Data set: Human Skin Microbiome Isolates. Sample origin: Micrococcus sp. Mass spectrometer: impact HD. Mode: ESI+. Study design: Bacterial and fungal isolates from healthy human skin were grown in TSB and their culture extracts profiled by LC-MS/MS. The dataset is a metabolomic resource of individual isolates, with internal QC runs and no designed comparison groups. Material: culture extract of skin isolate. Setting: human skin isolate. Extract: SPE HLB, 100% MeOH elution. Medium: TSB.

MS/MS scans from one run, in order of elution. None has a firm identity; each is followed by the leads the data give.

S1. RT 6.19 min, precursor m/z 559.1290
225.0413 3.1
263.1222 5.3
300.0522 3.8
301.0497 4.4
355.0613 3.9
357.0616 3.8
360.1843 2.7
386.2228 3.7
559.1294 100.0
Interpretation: Tentative composition C26H25ClN6NaO3S+. A better scan would help confirm this. Estimated probability 0.69.
Peaks: 357.0616 C17H11ClN6Na+; 360.1843 C23H24N2O2+•; 559.1294 C26H25ClN6NaO3S+ (precursor)
Ranked candidates for C26H25ClN6O3S [M+Na]+: 0.08 N#CCCN(C1CCCC1)S(=O)(=O)c1ccc(Nc2ncc3c(n2)-c2ccc(Cl)cc2NC(=O)C3)cc1; 0.03 [C-]#[N+]CCN(C1CCCC1)S(=O)(=O)c1ccc(Nc2ncc3c(n2)-c2ccc(Cl)cc2NC(=O)C3)cc1; 0.89 something else

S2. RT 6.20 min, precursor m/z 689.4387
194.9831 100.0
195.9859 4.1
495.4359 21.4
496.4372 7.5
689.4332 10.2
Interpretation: Tentative composition C34H67NaO10P+.

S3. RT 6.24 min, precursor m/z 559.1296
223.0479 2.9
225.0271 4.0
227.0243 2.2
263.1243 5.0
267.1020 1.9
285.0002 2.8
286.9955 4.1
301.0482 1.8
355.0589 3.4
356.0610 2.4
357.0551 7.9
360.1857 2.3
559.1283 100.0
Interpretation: Tentative composition C26H25ClN6NaO3S+. A better scan would help confirm this. Estimated probability 0.69.
Ranked candidates for C26H25ClN6O3S [M+Na]+: 0.08 N#CCCN(C1CCCC1)S(=O)(=O)c1ccc(Nc2ncc3c(n2)-c2ccc(Cl)cc2NC(=O)C3)cc1; 0.03 [C-]#[N+]CCN(C1CCCC1)S(=O)(=O)c1ccc(Nc2ncc3c(n2)-c2ccc(Cl)cc2NC(=O)C3)cc1; 0.89 something else

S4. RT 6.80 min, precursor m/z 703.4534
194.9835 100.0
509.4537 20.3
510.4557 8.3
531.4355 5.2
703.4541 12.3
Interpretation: Tentative composition C35H69NaO10P+.
Peaks: 509.4537 C30H62NaO4+; 703.4541 C35H69NaO10P+ (precursor)

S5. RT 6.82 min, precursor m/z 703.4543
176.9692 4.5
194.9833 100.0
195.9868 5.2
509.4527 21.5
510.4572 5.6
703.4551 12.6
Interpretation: Tentative composition C35H69NaO10P+.
Peaks: 509.4527 C30H62NaO4+; 703.4551 C35H69NaO10P+ (precursor)

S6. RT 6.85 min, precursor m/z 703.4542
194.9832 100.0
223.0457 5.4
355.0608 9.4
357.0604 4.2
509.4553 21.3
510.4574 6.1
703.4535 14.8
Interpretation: Tentative composition C35H69NaO10P+.

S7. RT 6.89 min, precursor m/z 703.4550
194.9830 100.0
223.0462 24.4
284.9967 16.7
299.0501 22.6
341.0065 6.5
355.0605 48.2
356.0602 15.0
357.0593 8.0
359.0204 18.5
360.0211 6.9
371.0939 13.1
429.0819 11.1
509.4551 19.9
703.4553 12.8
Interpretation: Tentative composition C35H69NaO10P+. This ion alone may not settle the call.

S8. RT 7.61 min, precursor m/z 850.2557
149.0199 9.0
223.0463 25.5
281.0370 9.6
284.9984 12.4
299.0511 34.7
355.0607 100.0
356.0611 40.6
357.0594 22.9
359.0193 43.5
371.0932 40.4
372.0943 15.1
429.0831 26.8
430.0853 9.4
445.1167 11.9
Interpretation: Tentative composition C42H44NO18+. This ion alone may not settle the call. Estimated probability 0.78.
Peaks: 357.0594 C18H13O8+; 429.0831 C21H17O10+; 445.1167 C25H19NO7+•

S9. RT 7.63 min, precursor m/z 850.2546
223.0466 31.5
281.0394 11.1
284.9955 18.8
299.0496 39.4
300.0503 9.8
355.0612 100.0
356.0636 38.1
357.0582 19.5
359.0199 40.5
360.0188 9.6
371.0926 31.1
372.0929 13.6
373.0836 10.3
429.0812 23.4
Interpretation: Tentative composition C42H44NO18+. This ion alone may not settle the call. Estimated probability 0.78.
Peaks: 223.0466 C10H9NO5+•; 284.9955 C6H7NO12+•; 360.0188 C12H10NO12+; 371.0926 C23H15O5+; 372.0929 C15H18NO10+; 429.0812 C21H17O10+

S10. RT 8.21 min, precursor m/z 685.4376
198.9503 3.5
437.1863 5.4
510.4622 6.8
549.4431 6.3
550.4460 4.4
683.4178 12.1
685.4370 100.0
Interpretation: Ion formula C42H63NaO4P+; adduct and structure open. This ion alone may not settle the call.

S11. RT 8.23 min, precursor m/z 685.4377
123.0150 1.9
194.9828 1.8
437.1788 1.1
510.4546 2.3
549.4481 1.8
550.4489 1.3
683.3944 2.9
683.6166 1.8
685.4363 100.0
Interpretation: Ion formula C42H63NaO4P+; adduct and structure open. This ion alone may not settle the call.

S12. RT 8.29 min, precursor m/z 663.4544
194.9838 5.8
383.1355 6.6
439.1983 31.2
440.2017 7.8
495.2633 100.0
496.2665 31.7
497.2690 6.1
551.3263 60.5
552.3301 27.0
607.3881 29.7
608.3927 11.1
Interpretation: Ion formula C42H64O4P+; adduct and structure open. A better scan would help confirm this.

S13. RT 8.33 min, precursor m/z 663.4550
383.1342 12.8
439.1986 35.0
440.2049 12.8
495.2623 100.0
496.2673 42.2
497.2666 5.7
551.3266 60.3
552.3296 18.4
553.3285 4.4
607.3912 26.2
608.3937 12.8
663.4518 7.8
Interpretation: Ion formula C42H64O4P+; adduct and structure open. A better scan would help confirm this.

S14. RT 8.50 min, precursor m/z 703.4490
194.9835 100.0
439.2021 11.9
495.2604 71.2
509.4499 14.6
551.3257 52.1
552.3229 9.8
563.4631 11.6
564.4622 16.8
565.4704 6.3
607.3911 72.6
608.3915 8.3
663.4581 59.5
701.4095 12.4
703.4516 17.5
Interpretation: Tentative composition C42H65NaO5P+. A better scan would help confirm this. Estimated probability 0.77.
Peaks: 551.3257 C32H49NaO4P+; 607.3911 C38H56O4P+; 703.4516 C42H65NaO5P+ (precursor)

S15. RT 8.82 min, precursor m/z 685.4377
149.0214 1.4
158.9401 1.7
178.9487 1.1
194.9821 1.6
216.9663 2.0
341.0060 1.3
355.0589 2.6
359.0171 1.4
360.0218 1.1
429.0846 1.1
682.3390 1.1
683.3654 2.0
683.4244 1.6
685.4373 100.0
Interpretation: Ion formula C42H63NaO4P+; adduct and structure open. This ion alone may not settle the call.
